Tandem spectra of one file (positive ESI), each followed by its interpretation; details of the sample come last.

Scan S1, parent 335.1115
m/z 160.046/100, 218.022/83, 172.049/72, 220.041/62, 133.980/54, 289.118/53 (C15H17N2O4+ loss of CH2S), 157.043/52 (C6H9N2OS+), 286.863/50, 217.074/48, 158.062/46 (C10H8NO+), 184.170/46, 139.993/45, 321.867/43, 211.058/39 (C14H11S+), 290.110/35, 333.202/30, 162.139/14, 284.110/12.
Result: Best ion formula, uncertain: C16H19N2O4S+. A better scan would help confirm this. (p = 0.80). RT = 3.6 min

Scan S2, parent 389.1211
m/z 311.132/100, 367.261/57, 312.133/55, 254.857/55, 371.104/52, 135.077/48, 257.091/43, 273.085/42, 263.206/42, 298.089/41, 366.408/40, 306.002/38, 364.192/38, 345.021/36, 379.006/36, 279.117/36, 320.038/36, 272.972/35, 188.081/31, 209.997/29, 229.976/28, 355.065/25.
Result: Best ion formula, uncertain: C17H22N2NaO5S+. A better scan would help confirm this. RT = 3.6 min

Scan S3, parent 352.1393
m/z 261.021/100, 273.095/45, 274.098/29, 257.096/25 (C11H17N2O3S+ loss of C5H5NO), 197.059/18, 245.101/16 (C15H17OS+), 255.077/15 (C14H11N2O3+ loss of C2H11NOS), 181.061/15 (C8H9N2O3+), 217.108/13 (C14H17S+), 309.130/12 (C15H21N2O3S+ loss of HNCO), 128.051/10 (C9H6N+), 176.075/10 (C7H14NO2S+), 293.000/10, 174.056/9 (C10H8NO2+), 152.999/8, 160.041/8 (C9H6NO2+), 213.064/8, 219.078/8, 187.028/8, 114.037/8 (C5H8NS+), 271.874/8, 216.086/7 (C13H14NS+).
Result: Best ion formula, uncertain: C16H22N3O4S+. A better scan would help confirm this. (p = 0.70). RT = 3.6 min.
Ranked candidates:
  Penicillin G, CC1(C)SC2C(NC(=O)Cc3ccccc3)C(=O)N2C1C(=O)O as [M+NH4]+ 39%
  Epicillin, CC1(C)SC2C(NC(=O)C(N)C3=CCC=CC3)C(=O)N2C1C(=O)O as [M+H]+ 6%
  something else 55%

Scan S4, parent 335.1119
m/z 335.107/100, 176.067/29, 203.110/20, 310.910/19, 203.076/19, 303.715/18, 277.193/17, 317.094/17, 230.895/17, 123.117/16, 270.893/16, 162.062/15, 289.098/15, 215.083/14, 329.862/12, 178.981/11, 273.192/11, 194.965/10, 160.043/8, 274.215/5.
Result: The ion is C16H19N2O4S+. A better scan would help confirm this. RT = 3.6 min

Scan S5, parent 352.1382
m/z 160.044/100 (C6H10NO2S+), 176.071/77 (C10H10NO2+), 335.107/36 (C16H19N2O4S+ loss of NH3), 261.020/17, 161.047/8, 177.077/8, 189.071/8, 114.039/7 (C5H8NS+), 273.094/6, 336.110/6, 274.095/4.
Result: Likely Penicillin G, CC1(C)SC2C(NC(=O)Cc3ccccc3)C(=O)N2C1C(=O)O or a close isomer (C16H18N2O4S, [M+NH4]+). Likely class: Peptidomimetics. (p = 0.83). RT = 3.7 min.
Ranked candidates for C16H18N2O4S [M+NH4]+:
  Penicillin G, CC1(C)SC2C(NC(=O)Cc3ccccc3)C(=O)N2C1C(=O)O 83%
  something else 17%

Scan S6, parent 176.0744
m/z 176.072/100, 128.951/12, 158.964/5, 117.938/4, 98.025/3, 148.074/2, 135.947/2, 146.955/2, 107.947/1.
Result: Best ion formula, uncertain: C10H10NO2+. RT = 3.7 min

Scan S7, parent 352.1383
m/z 160.043/100 (C6H10NO2S+), 176.070/92 (C10H10NO2+), 261.022/64, 335.106/39 (C16H19N2O4S+ loss of NH3), 273.091/30, 257.096/22, 336.110/10, 162.039/7 (C9H8NS+), 177.071/6, 307.112/6 (C15H19N2O3S+ loss of CH3NO), 197.058/6, 231.078/6 (C12H11N2O3+), 91.056/5, 274.099/4, 271.072/4.
Result: [M+NH4]+ of C16H18N2O4S; a weak lead is Penicillin G, CC1(C)SC2C(NC(=O)Cc3ccccc3)C(=O)N2C1C(=O)O or something close to it. A better scan would help confirm this. (p = 0.57). RT = 3.8 min.
Ranked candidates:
  Penicillin G, CC1(C)SC2C(NC(=O)Cc3ccccc3)C(=O)N2C1C(=O)O as [M+NH4]+ 57%
  Epicillin, CC1(C)SC2C(NC(=O)C(N)C3=CCC=CC3)C(=O)N2C1C(=O)O as [M+H]+ 8%
  something else 35%

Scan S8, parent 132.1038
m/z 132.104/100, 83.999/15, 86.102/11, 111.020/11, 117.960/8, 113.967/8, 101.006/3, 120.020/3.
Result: Best ion formula, uncertain: C6H14NO2+. A better scan would help confirm this. RT = 3.8 min

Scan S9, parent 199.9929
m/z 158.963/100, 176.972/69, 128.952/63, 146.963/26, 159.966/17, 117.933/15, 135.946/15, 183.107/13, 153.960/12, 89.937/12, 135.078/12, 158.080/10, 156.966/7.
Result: Likely inorganic or metal-containing ion. (p = 0.80). RT = 3.9 min

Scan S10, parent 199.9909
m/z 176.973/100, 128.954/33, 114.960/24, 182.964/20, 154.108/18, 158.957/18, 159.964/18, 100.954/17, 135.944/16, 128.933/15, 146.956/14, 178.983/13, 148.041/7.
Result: Likely inorganic or metal-containing ion. A better scan would help confirm this. (p = 0.78). RT = 4.0 min

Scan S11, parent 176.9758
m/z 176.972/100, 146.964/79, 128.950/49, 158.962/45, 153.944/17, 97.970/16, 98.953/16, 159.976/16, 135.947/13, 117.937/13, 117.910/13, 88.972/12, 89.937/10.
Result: Likely inorganic or metal-containing ion. A better scan would help confirm this. (p = 0.78). RT = 4.0 min

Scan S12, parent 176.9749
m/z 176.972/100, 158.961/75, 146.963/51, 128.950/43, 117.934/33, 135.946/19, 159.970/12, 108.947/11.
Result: Likely inorganic or metal-containing ion. (p = 0.80). RT = 4.1 min

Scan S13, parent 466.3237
m/z 430.292/100 (C26H40NO4+ loss of 2 H2O), 412.283/97, 448.309/59 (C26H42NO5+ loss of H2O), 405.092/54, 414.307/52, 449.314/48, 255.167/43, 228.151/39, 413.295/38, 171.119/35 (C13H15+), 423.779/33, 337.244/31, 185.104/29, 338.265/29, 315.793/26, 457.907/25, 431.292/25, 413.274/24 (C26H37O4+ loss of 2 H2O + NH3), 415.716/22, 450.799/12, 464.777/12, 432.280/11 (C25H38NO5+ loss of CH6O).
Result: Best ion formula, uncertain: C26H44NO6+. (p = 0.53). RT = 4.3 min

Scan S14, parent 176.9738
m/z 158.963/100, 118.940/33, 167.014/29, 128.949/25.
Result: Best ion formula, uncertain: CH7O6P2+. RT = 4.6 min

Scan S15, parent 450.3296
m/z 414.299/100 (C26H40NO3+ loss of 2 H2O), 415.303/33, 432.313/27 (C26H42NO4+ loss of H2O), 433.310/26, 339.266/19 (C24H35O+), 321.256/11 (C24H33+), 340.278/7, 244.182/5, 107.087/5 (C8H11+), 239.179/5 (C18H23+), 229.192/5, 201.168/5, 307.205/4, 103.051/4, 213.169/4.
Result: C26H44NO5+; most likely C26H43NO5 as [M+H]+. No structure assigned. A better scan would help confirm this. (p = 0.87). RT = 4.8 min.
Ranked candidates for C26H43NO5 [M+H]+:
  glycodeoxycholic acid, CC(CCC(=O)NCC(=O)O)C1CCC2C3CCC4CC(O)CCC4(C)C3CC(O)C12C 25%
  something else 75%

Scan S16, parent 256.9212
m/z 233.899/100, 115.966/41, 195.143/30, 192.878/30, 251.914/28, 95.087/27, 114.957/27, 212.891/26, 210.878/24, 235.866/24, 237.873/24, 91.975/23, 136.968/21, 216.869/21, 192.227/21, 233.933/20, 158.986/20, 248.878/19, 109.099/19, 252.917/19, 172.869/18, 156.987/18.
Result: Precursor loses C2H6O to 210.878. RT = 4.9 min

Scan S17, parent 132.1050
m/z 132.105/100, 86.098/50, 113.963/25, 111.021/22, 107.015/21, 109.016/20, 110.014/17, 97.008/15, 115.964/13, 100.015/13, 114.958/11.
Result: Precursor loses CH2O2 to 86.098. Low-mass fragments fit 86.098 C5H12N+. Often a marker: 86.098 (leucine or isoleucine immonium); isomers are possible. RT = 5.0 min

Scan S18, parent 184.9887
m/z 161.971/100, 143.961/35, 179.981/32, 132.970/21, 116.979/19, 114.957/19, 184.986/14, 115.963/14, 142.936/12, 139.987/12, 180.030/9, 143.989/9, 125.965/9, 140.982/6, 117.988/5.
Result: Likely inorganic or metal-containing ion. (p = 0.80). RT = 5.2 min

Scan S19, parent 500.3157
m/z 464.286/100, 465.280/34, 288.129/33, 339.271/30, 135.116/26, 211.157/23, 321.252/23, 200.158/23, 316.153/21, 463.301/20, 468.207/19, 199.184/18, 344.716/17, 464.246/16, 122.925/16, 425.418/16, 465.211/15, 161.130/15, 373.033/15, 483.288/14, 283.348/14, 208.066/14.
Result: Precursor loses NH3 to 483.288, H2O + NH3 to 465.280. RT = 5.2 min

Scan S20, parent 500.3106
m/z 464.282/100 (C26H42NO4S+ loss of 2 H2O), 465.286/31, 482.291/16 (C26H44NO5S+ loss of H2O), 321.261/15, 339.264/15, 466.290/14, 126.024/11 (C2H8NO3S+), 312.250/11, 215.177/10, 476.783/9, 382.200/9, 434.759/9, 175.147/9, 257.052/8, 201.164/8 (C15H21+), 450.800/8, 227.172/8, 264.124/8 (C14H18NO4+), 211.149/7 (C16H19+), 437.917/7, 419.337/7, 288.129/7 (C13H22NO4S+).
Result: C26H46NO6S+; most likely C26H45NO6S as [M+H]+. No structure assigned. Likely class: Steroids and steroid derivatives. (p = 0.90). RT = 5.3 min.
Ranked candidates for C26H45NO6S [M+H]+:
  Taurodeoxycholic acid, CC(CCC(=O)NCCS(=O)(=O)O)C1CCC2C3CCC4CC(O)CCC4(C)C3CC(O)C12C 26%
  CC(CCC(=O)NCCS(=O)(=O)O)C1CCC2C3C(O)CC4C(O)CCCC4(C)C3CCC12C 6%
  CC(CCC(=O)NCCS(=O)(=O)O)C1CCC2C1C(C)CC1C2C(O)CC2CC(O)CCC21C 4%
  something else 64%

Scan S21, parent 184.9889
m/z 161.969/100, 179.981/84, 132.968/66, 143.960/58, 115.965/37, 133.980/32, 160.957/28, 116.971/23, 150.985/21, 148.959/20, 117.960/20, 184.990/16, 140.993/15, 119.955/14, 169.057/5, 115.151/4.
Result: Likely inorganic or metal-containing ion. (p = 0.80). RT = 5.3 min

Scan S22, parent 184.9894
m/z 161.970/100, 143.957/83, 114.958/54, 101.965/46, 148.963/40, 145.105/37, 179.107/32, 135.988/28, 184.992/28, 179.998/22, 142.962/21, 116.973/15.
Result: Likely inorganic or metal-containing ion. A better scan would help confirm this. (p = 0.77). RT = 5.3 min

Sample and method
Organism or sample type: Homo sapiens
MS platform: maXis
Preparation in this study: Extraction followed a lab SOP for saliva extraction; LC-MS/MS on a maXis instrument.
Study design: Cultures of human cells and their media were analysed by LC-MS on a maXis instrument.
Material: cell culture
Method: maXis
Project: Human cell cultures
